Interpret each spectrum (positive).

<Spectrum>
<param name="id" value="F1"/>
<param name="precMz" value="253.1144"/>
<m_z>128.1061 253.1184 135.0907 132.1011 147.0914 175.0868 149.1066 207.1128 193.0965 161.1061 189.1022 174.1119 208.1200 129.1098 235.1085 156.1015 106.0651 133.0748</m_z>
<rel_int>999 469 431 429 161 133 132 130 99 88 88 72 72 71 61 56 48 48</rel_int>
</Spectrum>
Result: Candidate ion formulas, none certain: C12H17N2O4+, score 0.47. Retention 3.9 min.

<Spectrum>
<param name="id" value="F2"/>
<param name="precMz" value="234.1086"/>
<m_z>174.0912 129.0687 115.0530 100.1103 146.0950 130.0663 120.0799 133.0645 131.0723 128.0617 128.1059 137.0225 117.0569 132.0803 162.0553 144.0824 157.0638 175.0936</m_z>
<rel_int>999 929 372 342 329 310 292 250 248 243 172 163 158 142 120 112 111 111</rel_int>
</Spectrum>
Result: Candidate ion formulas, none certain: C13H16NO3+, score 0.17. Small ions: 100.1103 C6H14N+. Retention 4.1 min.

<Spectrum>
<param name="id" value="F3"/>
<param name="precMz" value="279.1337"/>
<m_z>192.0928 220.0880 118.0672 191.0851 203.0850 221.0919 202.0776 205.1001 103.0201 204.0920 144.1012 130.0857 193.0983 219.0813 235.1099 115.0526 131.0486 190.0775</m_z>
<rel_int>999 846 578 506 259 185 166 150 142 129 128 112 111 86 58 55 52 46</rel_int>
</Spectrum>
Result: Candidate ion formulas, none certain: C11H23N2O4S+, score 0.42. Retention 3.5 min.

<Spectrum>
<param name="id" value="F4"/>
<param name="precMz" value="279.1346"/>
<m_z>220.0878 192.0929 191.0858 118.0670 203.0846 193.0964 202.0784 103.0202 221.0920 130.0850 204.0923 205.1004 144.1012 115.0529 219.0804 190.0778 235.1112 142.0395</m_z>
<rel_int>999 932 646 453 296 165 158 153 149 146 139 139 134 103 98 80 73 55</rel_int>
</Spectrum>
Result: Candidate ion formulas, none certain: C11H23N2O4S+, score 0.64. The first would be C11H22N2O4S as [M+H]+. Under C11H23N2O4S+: peaks explained: 235.1112 C9H19N2O3S+, 219.0804 C8H15N2O3S+, 205.1004 C8H17N2O2S+, 203.0846 C8H15N2O2S+, 191.0858 C7H15N2O2S+, 144.1012 C7H14NO2+, 130.0850 C6H12NO2+, 118.0670 C5H12NS+, 115.0529 C9H7+, 103.0202 C4H7OS+. Retention 3.5 min.

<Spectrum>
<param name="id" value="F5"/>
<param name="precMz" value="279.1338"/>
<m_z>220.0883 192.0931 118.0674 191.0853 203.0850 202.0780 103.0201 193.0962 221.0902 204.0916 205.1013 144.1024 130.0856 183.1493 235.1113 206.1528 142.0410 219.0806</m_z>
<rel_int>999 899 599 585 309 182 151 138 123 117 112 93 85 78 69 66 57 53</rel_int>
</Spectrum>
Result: Candidate ion formulas, none certain: C11H23N2O4S+, score 0.32. Retention 3.5 min.

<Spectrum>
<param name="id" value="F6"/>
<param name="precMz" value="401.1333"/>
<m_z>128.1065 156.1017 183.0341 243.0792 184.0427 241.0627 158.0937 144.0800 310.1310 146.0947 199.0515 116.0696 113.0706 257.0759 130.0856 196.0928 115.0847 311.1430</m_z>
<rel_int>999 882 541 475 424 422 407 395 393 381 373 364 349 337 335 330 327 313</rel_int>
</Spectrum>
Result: Small ions: 116.0696 C5H10NO2+, 115.0847 C5H11N2O+. Retention 3.9 min.

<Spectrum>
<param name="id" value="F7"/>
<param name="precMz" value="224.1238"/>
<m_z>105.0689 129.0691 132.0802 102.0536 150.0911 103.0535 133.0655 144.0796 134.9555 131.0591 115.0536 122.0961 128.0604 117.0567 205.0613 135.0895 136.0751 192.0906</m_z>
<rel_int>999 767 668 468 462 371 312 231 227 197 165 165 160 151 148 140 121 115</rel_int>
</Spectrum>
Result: Candidate ion formulas, none certain: C10H19NNaO3+, score 0.08. Small ions: 102.0536 C4H8NO2+. Retention 3.8 min.

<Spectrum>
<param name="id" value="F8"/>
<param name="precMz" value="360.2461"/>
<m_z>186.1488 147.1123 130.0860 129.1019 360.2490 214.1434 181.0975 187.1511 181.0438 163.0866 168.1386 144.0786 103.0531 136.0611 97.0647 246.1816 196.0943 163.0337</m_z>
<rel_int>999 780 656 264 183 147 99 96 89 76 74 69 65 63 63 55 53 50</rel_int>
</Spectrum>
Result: Candidate ion formulas, none certain: C17H34N3O5+, score 0.18. Retention 4.2 min.

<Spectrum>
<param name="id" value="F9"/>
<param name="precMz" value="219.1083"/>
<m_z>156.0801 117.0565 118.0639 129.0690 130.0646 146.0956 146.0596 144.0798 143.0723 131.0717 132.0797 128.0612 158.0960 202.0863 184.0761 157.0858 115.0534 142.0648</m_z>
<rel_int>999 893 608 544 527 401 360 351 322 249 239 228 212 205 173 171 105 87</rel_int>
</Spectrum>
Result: Likely formula C12H14N2O2 ([M+H]+, ion C12H15N2O2+). Confidence 0.72. Retention 3.2 min.
Peak assignments: m/z 115.0534 C9H7+; m/z 118.0639 C8H8N+; m/z 129.0690 C10H9+ (loss of C2H6N2O2); m/z 130.0646 C9H8N+ (loss of C3H7NO2); m/z 132.0797 C9H10N+ (loss of C3H5NO2); m/z 142.0648 C10H8N+ (loss of C2H7NO2); m/z 144.0798 C10H10N+ (loss of C2H5NO2); m/z 146.0596 C9H8NO+ (loss of C3H7NO); m/z 146.0956 C10H12N+ (loss of C2H3NO2); m/z 156.0801 C11H10N+ (loss of CH5NO2); m/z 158.0960 C11H12N+ (loss of CH3NO2); m/z 184.0761 C12H10NO+ (loss of H2O + NH3); m/z 202.0863 C12H12NO2+ (loss of NH3)

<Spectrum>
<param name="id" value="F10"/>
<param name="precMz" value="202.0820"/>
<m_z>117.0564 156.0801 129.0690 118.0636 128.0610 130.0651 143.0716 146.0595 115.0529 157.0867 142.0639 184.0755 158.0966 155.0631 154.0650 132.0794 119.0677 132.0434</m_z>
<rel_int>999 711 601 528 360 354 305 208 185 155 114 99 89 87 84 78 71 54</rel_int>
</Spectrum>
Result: Likely formula C12H11NO2 ([M+H]+, ion C12H12NO2+). Confidence 0.80. Retention 3.3 min.
Peak assignments: m/z 115.0529 C9H7+ (loss of C3H5NO2); m/z 118.0636 C8H8N+ (loss of C4H4O2); m/z 129.0690 C10H9+ (loss of C2H3NO2); m/z 130.0651 C9H8N+ (loss of C3H4O2); m/z 132.0434 C8H6NO+ (loss of C4H6O); m/z 132.0794 C9H10N+ (loss of C3H2O2); m/z 142.0639 C10H8N+ (loss of C2H4O2); m/z 146.0595 C9H8NO+ (loss of C3H4O); m/z 154.0650 C11H8N+ (loss of CH4O2); m/z 156.0801 C11H10N+ (loss of CH2O2); m/z 158.0966 C11H12N+ (loss of CO2); m/z 184.0755 C12H10NO+ (loss of H2O)

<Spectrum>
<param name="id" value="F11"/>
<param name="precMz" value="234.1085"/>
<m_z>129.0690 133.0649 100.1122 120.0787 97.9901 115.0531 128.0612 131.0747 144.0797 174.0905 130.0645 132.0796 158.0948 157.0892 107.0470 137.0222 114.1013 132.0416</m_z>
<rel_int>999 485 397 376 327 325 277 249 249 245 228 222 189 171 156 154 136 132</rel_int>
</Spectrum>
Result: Candidate ion formulas, none certain: C13H16NO3+, score 0.24. Small ions: 100.1122 C6H14N+. Retention 4.1 min.

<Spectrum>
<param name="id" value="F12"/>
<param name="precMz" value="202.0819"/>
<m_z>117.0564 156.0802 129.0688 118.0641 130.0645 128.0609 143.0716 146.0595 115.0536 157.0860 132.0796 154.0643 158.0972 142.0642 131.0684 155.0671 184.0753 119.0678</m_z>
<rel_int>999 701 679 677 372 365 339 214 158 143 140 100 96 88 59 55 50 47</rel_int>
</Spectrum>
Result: Likely formula C12H11NO2 ([M+H]+, ion C12H12NO2+). Confidence 0.80. Retention 3.2 min.
Peak assignments: m/z 115.0536 C9H7+ (loss of C3H5NO2); m/z 118.0641 C8H8N+ (loss of C4H4O2); m/z 129.0688 C10H9+ (loss of C2H3NO2); m/z 130.0645 C9H8N+ (loss of C3H4O2); m/z 132.0796 C9H10N+ (loss of C3H2O2); m/z 142.0642 C10H8N+ (loss of C2H4O2); m/z 146.0595 C9H8NO+ (loss of C3H4O); m/z 154.0643 C11H8N+ (loss of CH4O2); m/z 156.0802 C11H10N+ (loss of CH2O2); m/z 158.0972 C11H12N+ (loss of CO2); m/z 184.0753 C12H10NO+ (loss of H2O)

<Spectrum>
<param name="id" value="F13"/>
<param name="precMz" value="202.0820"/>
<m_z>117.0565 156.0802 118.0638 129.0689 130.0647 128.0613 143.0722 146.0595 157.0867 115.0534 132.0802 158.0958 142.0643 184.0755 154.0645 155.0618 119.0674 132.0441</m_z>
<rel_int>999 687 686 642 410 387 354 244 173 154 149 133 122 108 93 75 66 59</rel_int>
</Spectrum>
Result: Likely formula C12H11NO2 ([M+H]+, ion C12H12NO2+). Confidence 0.80. Retention 2.9 min.
Peak assignments: m/z 115.0534 C9H7+ (loss of C3H5NO2); m/z 118.0638 C8H8N+ (loss of C4H4O2); m/z 129.0689 C10H9+ (loss of C2H3NO2); m/z 130.0647 C9H8N+ (loss of C3H4O2); m/z 132.0441 C8H6NO+ (loss of C4H6O); m/z 132.0802 C9H10N+ (loss of C3H2O2); m/z 142.0643 C10H8N+ (loss of C2H4O2); m/z 146.0595 C9H8NO+ (loss of C3H4O); m/z 154.0645 C11H8N+ (loss of CH4O2); m/z 156.0802 C11H10N+ (loss of CH2O2); m/z 158.0958 C11H12N+ (loss of CO2); m/z 184.0755 C12H10NO+ (loss of H2O)

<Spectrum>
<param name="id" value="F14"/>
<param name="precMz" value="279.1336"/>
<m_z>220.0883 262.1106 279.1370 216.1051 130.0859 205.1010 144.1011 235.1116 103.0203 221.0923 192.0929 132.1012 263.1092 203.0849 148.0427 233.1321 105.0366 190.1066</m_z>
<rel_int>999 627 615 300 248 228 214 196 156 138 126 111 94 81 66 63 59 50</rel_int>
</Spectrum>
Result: Candidate ion formulas, none certain: C11H23N2O4S+, score 0.56. Under C11H23N2O4S+: assigned ions: 262.1106 C11H20NO4S+, 235.1116 C9H19N2O3S+, 233.1321 C10H21N2O2S+, 216.1051 C10H18NO2S+, 205.1010 C8H17N2O2S+, 203.0849 C8H15N2O2S+, 190.1066 C8H16NO4+, 148.0427 C5H10NO2S+, 144.1011 C7H14NO2+, 132.1012 C6H14NO2+, 130.0859 C6H12NO2+, 105.0366 C4H9OS+, 103.0203 C4H7OS+. Retention 3.6 min.

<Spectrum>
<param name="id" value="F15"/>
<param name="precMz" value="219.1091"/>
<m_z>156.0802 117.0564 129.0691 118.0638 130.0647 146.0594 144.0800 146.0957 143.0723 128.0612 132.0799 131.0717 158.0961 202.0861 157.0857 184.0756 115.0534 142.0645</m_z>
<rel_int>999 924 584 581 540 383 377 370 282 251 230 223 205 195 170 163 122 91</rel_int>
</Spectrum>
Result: Likely formula C12H14N2O2 ([M+H]+, ion C12H15N2O2+). Confidence 0.72. Retention 3.2 min.
Peak assignments: m/z 115.0534 C9H7+; m/z 118.0638 C8H8N+; m/z 129.0691 C10H9+ (loss of C2H6N2O2); m/z 130.0647 C9H8N+ (loss of C3H7NO2); m/z 132.0799 C9H10N+ (loss of C3H5NO2); m/z 142.0645 C10H8N+ (loss of C2H7NO2); m/z 144.0800 C10H10N+ (loss of C2H5NO2); m/z 146.0594 C9H8NO+ (loss of C3H7NO); m/z 146.0957 C10H12N+ (loss of C2H3NO2); m/z 156.0802 C11H10N+ (loss of CH5NO2); m/z 158.0961 C11H12N+ (loss of CH3NO2); m/z 184.0756 C12H10NO+ (loss of H2O + NH3); m/z 202.0861 C12H12NO2+ (loss of NH3)

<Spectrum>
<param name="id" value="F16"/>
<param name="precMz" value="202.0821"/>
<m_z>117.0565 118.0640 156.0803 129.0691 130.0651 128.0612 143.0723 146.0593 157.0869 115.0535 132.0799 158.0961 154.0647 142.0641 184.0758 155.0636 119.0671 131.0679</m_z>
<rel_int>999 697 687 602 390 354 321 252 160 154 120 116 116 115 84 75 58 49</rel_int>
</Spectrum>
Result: Likely formula C12H11NO2 ([M+H]+, ion C12H12NO2+). Confidence 0.80. Retention 2.7 min.
Peak assignments: m/z 115.0535 C9H7+ (loss of C3H5NO2); m/z 118.0640 C8H8N+ (loss of C4H4O2); m/z 129.0691 C10H9+ (loss of C2H3NO2); m/z 130.0651 C9H8N+ (loss of C3H4O2); m/z 132.0799 C9H10N+ (loss of C3H2O2); m/z 142.0641 C10H8N+ (loss of C2H4O2); m/z 146.0593 C9H8NO+ (loss of C3H4O); m/z 154.0647 C11H8N+ (loss of CH4O2); m/z 156.0803 C11H10N+ (loss of CH2O2); m/z 158.0961 C11H12N+ (loss of CO2); m/z 184.0758 C12H10NO+ (loss of H2O)

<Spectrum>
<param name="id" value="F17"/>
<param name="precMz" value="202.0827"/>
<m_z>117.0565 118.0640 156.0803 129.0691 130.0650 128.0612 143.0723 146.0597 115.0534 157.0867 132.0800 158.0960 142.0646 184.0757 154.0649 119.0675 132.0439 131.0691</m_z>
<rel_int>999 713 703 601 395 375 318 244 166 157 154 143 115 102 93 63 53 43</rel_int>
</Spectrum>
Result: Likely formula C12H11NO2 ([M+H]+, ion C12H12NO2+). Confidence 0.80. Retention 2.9 min.
Peak assignments: m/z 115.0534 C9H7+ (loss of C3H5NO2); m/z 118.0640 C8H8N+ (loss of C4H4O2); m/z 129.0691 C10H9+ (loss of C2H3NO2); m/z 130.0650 C9H8N+ (loss of C3H4O2); m/z 132.0439 C8H6NO+ (loss of C4H6O); m/z 132.0800 C9H10N+ (loss of C3H2O2); m/z 142.0646 C10H8N+ (loss of C2H4O2); m/z 146.0597 C9H8NO+ (loss of C3H4O); m/z 154.0649 C11H8N+ (loss of CH4O2); m/z 156.0803 C11H10N+ (loss of CH2O2); m/z 158.0960 C11H12N+ (loss of CO2); m/z 184.0757 C12H10NO+ (loss of H2O)

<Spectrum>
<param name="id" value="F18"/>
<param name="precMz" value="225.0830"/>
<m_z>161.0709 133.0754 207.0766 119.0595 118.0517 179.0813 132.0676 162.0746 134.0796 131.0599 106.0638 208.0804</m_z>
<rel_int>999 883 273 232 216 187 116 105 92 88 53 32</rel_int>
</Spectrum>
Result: Candidate ion formulas, none certain: C10H13N2O4+, score 0.45. Retention 2.7 min.

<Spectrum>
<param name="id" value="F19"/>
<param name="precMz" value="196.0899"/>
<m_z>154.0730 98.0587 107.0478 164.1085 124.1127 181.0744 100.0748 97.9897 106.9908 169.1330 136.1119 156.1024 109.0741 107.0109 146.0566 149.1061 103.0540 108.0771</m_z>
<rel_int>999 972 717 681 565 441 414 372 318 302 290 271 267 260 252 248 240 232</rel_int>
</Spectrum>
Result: Small ions: 136.1119 C9H14N+. Retention 3.9 min.

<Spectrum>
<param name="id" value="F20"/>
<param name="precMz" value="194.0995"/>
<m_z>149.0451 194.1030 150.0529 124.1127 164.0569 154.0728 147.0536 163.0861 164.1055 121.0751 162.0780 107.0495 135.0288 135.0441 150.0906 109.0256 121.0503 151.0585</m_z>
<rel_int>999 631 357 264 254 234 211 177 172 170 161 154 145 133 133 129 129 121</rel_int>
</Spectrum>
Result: Unknown. Retention 3.4 min.

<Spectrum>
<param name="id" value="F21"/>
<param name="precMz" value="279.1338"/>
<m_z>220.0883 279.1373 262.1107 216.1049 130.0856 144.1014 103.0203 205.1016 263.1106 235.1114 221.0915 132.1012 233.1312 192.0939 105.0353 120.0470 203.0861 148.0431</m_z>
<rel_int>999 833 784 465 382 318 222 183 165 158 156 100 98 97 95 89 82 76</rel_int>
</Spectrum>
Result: Candidate ion formulas, none certain: C11H23N2O4S+, score 0.50. The first would be C11H22N2O4S as [M+H]+. Under C11H23N2O4S+: main product ions: 262.1107 C11H20NO4S+, 235.1114 C9H19N2O3S+, 233.1312 C10H21N2O2S+, 216.1049 C10H18NO2S+, 205.1016 C8H17N2O2S+, 203.0861 C8H15N2O2S+, 148.0431 C5H10NO2S+, 144.1014 C7H14NO2+, 132.1012 C6H14NO2+, 130.0856 C6H12NO2+, 120.0470 C4H10NOS+, 105.0353 C4H9OS+, 103.0203 C4H7OS+. Retention 3.7 min.

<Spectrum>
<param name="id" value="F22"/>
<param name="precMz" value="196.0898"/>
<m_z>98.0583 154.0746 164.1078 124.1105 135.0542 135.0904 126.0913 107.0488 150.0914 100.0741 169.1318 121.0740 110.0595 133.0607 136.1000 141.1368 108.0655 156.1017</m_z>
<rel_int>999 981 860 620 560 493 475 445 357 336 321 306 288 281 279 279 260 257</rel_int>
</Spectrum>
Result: No confident match or formula. Retention 3.8 min.

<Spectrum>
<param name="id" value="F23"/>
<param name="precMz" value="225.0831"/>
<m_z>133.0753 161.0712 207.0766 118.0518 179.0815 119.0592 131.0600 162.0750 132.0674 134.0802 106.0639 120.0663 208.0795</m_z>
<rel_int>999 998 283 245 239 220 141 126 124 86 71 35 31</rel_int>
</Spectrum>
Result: Candidate ion formulas, none certain: C10H13N2O4+, score 0.45. Retention 2.6 min.

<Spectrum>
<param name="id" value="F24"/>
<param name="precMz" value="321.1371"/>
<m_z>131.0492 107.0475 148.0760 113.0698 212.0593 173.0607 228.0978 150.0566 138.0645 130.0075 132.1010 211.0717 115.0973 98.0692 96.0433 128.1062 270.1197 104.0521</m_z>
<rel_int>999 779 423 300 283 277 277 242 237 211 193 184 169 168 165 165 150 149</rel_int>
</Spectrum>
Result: Tentative composition C14H22N2NaO5+. Another ion of the same compound would help confirm this. Confidence 0.57. Retention 4.0 min.
Peak assignments: m/z 113.0698 C5H9N2O+; m/z 128.1062 C7H14NO+; m/z 131.0492 C9H7O+; m/z 132.1010 C6H14NO2+; m/z 148.0760 C9H10NO+; m/z 173.0607 C11H9O2+; m/z 228.0978 C12H15NNaO2+ (loss of C2H7NO3)

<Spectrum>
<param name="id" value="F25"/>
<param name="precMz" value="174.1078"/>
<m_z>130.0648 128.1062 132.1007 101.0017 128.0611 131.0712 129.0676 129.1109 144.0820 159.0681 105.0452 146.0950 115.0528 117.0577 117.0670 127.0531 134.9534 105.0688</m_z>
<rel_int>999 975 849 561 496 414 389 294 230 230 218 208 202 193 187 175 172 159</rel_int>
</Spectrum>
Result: Unassigned. Retention 3.8 min.

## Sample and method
Source: Photorhabdus or Xenorhabdus
Mass spectrometer: impact
Preparation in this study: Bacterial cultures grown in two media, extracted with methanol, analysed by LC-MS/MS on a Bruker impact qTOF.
Method: Bruker impact qTOF LC-MS/MS
Material: bacterial culture extract
Extract: methanol
Study: PhotoXeno Thai screen
Tags: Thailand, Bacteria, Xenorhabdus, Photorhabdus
